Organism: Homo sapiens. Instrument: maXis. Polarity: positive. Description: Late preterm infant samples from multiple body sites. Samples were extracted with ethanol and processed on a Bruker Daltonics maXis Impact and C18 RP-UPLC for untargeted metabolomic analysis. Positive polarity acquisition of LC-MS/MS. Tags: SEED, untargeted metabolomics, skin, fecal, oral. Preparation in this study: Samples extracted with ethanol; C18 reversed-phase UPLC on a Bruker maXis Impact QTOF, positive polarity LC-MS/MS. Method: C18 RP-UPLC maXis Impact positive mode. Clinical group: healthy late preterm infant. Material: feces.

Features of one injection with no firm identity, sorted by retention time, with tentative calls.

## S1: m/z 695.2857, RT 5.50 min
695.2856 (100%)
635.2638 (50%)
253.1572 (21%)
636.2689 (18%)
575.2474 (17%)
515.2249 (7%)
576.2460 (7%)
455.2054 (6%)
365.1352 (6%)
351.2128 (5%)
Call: Ion formula probably C32H48NaO15+. Confidence 0.58.
Peaks: m/z 695.2856 C32H48NaO15+ (precursor) | m/z 635.2638 C30H44NaO13+ (C2H4O2 lost) | m/z 515.2249 C26H36NaO9+ | m/z 455.2054 C24H32NaO7+

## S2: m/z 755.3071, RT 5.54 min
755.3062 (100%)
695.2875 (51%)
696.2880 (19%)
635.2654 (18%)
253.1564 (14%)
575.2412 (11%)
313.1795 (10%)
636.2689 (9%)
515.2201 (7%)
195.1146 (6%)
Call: Ion formula probably C34H52NaO17+. Confidence 0.67.
Peaks: m/z 755.3062 C34H52NaO17+ (precursor) | m/z 695.2875 C32H48NaO15+ (C2H4O2 lost) | m/z 253.1564 C16H22NaO+

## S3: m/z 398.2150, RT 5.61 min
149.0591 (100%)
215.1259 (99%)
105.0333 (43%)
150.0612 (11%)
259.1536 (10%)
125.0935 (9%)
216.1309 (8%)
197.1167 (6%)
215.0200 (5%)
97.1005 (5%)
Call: Likely formula C20H28O7 ([M+NH4]+, ion C20H32NO7+). Class: Benzene and substituted derivatives. This scan alone may not settle the call. Confidence 0.85.
Candidates for C20H28O7 [M+NH4]+, with the chance of each: O=C(O)CCCCCCCC(=O)OCCOCCOC(=O)c1ccccc1 (in silico), p=0.11 | not listed, p=0.89
Peaks: m/z 259.1536 C13H23O5+ | m/z 215.1259 C11H19O4+ | m/z 215.0200 C8H7O7+ | m/z 197.1167 C11H17O3+ | m/z 149.0591 C9H9O2+ | m/z 105.0333 C7H5O+ | m/z 97.1005 C7H13+

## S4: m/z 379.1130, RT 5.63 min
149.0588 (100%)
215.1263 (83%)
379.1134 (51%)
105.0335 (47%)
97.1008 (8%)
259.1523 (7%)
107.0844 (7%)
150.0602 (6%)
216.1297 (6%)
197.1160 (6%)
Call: Ion formula probably C20H20NaO6+. This scan alone may not settle the call. Confidence 0.62.
Peaks: m/z 379.1134 C20H20NaO6+ (precursor) | m/z 105.0335 C7H5O+ | m/z 97.1008 C7H13+

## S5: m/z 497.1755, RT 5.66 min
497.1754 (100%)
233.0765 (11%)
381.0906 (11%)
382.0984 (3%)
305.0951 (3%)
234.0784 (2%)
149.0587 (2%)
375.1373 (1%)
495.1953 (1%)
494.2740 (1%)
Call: Likely formula C25H30O9 ([M+Na]+, ion C25H30NaO9+).

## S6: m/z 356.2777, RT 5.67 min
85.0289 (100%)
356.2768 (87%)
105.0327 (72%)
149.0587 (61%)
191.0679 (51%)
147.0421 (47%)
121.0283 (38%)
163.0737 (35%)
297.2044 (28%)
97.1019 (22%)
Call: Ion formula C20H38NO4+; adduct and structure open. Class: Fatty Acyls. This scan alone may not settle the call. Confidence 0.95.
Peaks: m/z 356.2768 C20H38NO4+ (precursor) | m/z 297.2044 C17H29O4+ (C3H9N lost) | m/z 149.0587 C9H9O2+ | m/z 121.0283 C7H5O2+ | m/z 105.0327 C7H5O+ | m/z 97.1019 C7H13+ | m/z 85.0289 C4H5O2+

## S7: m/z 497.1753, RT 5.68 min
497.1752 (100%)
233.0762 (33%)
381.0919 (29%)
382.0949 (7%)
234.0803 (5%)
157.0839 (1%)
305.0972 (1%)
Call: Likely formula C25H30O9 ([M+Na]+, ion C25H30NaO9+).

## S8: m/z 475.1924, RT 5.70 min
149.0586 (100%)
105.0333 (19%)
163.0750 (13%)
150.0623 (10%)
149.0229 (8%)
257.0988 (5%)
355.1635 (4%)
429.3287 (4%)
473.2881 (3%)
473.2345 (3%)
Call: Likely formula C25H30O9 ([M+H]+, ion C25H31O9+). This ion alone may not settle the call. Confidence 0.74.
Peaks: m/z 257.0988 C19H13O+ | m/z 163.0750 C10H11O2+ | m/z 149.0586 C9H9O2+ | m/z 149.0229 C8H5O3+ | m/z 105.0333 C7H5O+

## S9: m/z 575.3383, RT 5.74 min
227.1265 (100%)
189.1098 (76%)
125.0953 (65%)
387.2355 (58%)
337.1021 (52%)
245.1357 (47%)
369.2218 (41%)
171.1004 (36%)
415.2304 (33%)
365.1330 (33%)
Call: Ion formula probably C29H51O11+.
Peaks: m/z 415.2304 C21H35O8+ | m/z 387.2355 C20H35O7+ | m/z 245.1357 C19H17+ | m/z 227.1265 C12H19O4+ | m/z 171.1004 C9H15O3+ | m/z 125.0953 C8H13O+

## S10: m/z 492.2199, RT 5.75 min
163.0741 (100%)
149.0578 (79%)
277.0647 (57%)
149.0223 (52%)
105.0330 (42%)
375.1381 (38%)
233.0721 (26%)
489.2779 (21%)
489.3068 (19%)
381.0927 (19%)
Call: Ion formula probably C25H34NO9+. This ion alone may not settle the call. Much of the strong signal is not assigned to this ion.

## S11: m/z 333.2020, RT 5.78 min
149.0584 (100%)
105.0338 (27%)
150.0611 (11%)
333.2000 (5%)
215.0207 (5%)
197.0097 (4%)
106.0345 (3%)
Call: Ion formula probably C18H30NaO4+. This ion alone may not settle the call. Confidence 0.70.
Peaks: m/z 105.0338 C7H5O+

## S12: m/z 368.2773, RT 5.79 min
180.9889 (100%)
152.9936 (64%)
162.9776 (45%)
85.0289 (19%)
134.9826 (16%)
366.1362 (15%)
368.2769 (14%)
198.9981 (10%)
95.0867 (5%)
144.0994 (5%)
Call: Ion formula probably C21H38NO4+. This scan alone may not settle the call. Much of the strong signal is not assigned to this ion.

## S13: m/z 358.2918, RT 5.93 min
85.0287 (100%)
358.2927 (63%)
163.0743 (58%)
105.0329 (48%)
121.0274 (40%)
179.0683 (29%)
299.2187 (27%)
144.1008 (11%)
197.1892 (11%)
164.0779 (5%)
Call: Ion formula probably C20H40NO4+. This scan alone may not settle the call. Confidence 0.84.
Peaks: m/z 358.2927 C20H40NO4+ (precursor) | m/z 197.1892 C13H25O+ | m/z 163.0743 C10H11O2+ | m/z 144.1008 C7H14NO2+ | m/z 121.0274 C7H5O2+ | m/z 105.0329 C7H5O+ | m/z 85.0287 C4H5O2+

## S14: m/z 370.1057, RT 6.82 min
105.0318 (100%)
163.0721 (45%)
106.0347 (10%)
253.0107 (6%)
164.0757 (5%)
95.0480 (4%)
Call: Ion formula probably C18H21KNO5+. This ion alone may not settle the call.

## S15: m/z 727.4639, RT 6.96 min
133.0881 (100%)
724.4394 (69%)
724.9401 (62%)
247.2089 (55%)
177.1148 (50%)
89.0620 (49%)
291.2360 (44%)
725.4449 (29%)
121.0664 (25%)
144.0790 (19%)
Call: Ion formula probably C37H68NaO12+. This ion alone may not settle the call. Confidence 0.71.
Peaks: m/z 291.2360 C19H31O2+ | m/z 247.2089 C17H27O+ | m/z 177.1148 C8H17O4+ | m/z 133.0881 C6H13O3+ | m/z 121.0664 C8H9O+

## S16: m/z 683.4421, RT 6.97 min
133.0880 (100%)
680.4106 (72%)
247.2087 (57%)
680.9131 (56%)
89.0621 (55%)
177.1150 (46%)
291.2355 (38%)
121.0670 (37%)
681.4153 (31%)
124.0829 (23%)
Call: Ion formula probably C35H64NaO11+. This scan alone may not settle the call.

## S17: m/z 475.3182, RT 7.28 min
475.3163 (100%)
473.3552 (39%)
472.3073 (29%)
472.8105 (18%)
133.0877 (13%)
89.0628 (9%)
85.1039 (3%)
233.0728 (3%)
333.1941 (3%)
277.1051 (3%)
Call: Ion formula probably C27H43N2O5+. This spectrum alone may not be enough to confirm it.

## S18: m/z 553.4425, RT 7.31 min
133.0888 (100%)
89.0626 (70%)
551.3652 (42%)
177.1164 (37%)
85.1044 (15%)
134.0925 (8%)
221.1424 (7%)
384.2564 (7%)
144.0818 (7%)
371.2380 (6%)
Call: Ion formula probably C28H61N2O8+. This ion alone may not settle the call. Confidence 0.83.
Peaks: m/z 384.2564 C17H38NO8+ | m/z 371.2380 C15H35N2O8+ | m/z 144.0818 C10H10N+

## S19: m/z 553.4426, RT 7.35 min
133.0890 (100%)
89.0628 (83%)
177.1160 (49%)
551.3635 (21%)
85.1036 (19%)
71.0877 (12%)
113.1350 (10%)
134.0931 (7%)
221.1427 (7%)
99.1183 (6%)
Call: Ion formula probably C28H61N2O8+. This ion alone may not settle the call. Confidence 0.89.
Peaks: m/z 99.1183 C7H15+

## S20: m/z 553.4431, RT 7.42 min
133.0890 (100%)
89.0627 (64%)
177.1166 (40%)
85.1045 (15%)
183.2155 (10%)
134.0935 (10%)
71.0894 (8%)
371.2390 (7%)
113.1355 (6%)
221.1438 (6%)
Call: Ion formula probably C28H61N2O8+. This ion alone may not settle the call. Confidence 0.84.
Peaks: m/z 371.2390 C15H35N2O8+

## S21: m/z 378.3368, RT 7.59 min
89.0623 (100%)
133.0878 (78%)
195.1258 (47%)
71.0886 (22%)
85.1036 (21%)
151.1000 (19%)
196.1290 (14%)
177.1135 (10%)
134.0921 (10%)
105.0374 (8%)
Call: Ion formula probably C22H45NNaO2+. This ion alone may not settle the call.

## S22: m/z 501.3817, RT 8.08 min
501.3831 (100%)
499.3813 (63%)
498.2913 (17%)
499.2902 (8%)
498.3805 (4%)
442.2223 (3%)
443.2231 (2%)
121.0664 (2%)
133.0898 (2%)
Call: Ion formula probably C26H54NaO7+. This ion alone may not settle the call.

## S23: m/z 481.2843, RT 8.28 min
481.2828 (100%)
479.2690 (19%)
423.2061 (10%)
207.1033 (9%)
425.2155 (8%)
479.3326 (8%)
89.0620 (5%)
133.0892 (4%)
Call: Ion formula probably C32H37N2O2+. This scan alone may not settle the call.

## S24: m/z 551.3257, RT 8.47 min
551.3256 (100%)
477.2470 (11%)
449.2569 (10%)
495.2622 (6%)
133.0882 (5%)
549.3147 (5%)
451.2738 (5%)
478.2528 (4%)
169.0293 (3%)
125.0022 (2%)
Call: Ion formula probably C33H44FN2O4+. This scan alone may not settle the call. Confidence 0.72.
Candidates for C33H43FN2O4 [M+H]+, with the chance of each: Cc1nc2c(cc(C3CCC(C)(C)CC3)n2C)c(-c2cc(F)c3c(c2C)CCCO3)c1C(OC(C)(C)C)C(=O)O, p=0.27 | not listed, p=0.73
Peaks: m/z 551.3256 C33H44FN2O4+ (precursor) | m/z 495.2622 C29H36FN2O4+ (C4H8 lost) | m/z 477.2470 C30H34FO4+ (C3H10N2 lost)

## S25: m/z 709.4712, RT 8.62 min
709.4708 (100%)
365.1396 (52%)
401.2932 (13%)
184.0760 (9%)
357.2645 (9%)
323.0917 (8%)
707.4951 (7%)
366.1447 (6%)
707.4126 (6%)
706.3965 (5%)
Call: Ion formula probably C37H71KN2O6P+. This ion alone may not settle the call.

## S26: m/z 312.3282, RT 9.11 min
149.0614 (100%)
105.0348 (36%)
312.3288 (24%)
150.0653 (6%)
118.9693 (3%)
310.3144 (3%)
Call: Ion formula probably C20H42NO+. This scan alone may not settle the call. Much of the strong signal is not assigned to this ion.

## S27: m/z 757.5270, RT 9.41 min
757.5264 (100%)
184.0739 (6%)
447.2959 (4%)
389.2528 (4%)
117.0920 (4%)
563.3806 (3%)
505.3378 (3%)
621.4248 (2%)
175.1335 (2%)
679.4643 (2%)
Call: Ion formula probably C42H75N2NaO6P+. This ion alone may not settle the call. Confidence 0.86.
Peaks: m/z 757.5264 C42H75N2NaO6P+ (precursor) | m/z 175.1335 C9H19O3+ | m/z 117.0920 C6H13O2+

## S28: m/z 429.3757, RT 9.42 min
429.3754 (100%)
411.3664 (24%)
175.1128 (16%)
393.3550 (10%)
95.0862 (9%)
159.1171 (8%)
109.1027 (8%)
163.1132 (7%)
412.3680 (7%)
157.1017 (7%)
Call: Tentatively CCC(CCC(C)C1CCC2C3C(=O)C=C4CC(O)CCC4(C)C3CCC12C)C(C)C or a related isomer (C29H48O2, [M+H]+). Class: Steroids and steroid derivatives. Confidence 0.51.
Candidates for C29H48O2 [M+H]+, with the chance of each: CCC(CCC(C)C1CCC2C3C(=O)C=C4CC(O)CCC4(C)C3CCC12C)C(C)C, p=0.35 | CCC(CCC(C)C1CCC2C3C(C=O)=C4CC(O)CCC4(C)C3CCC12C)C(C)C, p=0.07 | Stigmastane-3,6-dione, CCC(CCC(C)C1CCC2C3CC(=O)C4CC(=O)CCC4(C)C3CCC12C)C(C)C, p=0.05 | not listed, p=0.53
Peaks: m/z 429.3754 C29H49O2+ (precursor) | m/z 411.3664 C29H47O+ (H2O lost) | m/z 393.3550 C29H45+ (2 H2O lost) | m/z 175.1128 C12H15O+ | m/z 163.1132 C11H15O+ | m/z 159.1171 C12H15+ | m/z 157.1017 C12H13+ | m/z 109.1027 C8H13+ | m/z 95.0862 C7H11+

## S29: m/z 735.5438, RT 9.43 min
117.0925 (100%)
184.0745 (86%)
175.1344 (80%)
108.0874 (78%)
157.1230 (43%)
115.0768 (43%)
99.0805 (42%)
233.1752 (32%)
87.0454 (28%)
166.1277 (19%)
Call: Ion formula probably C42H76N2O6P+. This scan alone may not settle the call. Confidence 0.57.
Peaks: m/z 157.1230 C9H17O2+ | m/z 117.0925 C6H13O2+ | m/z 115.0768 C6H11O2+ | m/z 99.0805 C6H11O+ | m/z 87.0454 C4H7O2+

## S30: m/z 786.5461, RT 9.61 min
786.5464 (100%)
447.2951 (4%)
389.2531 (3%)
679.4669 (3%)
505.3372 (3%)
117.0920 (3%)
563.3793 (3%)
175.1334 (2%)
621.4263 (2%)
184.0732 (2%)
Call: Ion formula probably C44H78NNaO7P+. This ion alone may not settle the call. Confidence 0.75.
Peaks: m/z 786.5464 C44H78NNaO7P+ (precursor) | m/z 175.1334 C9H19O3+ | m/z 117.0920 C6H13O2+
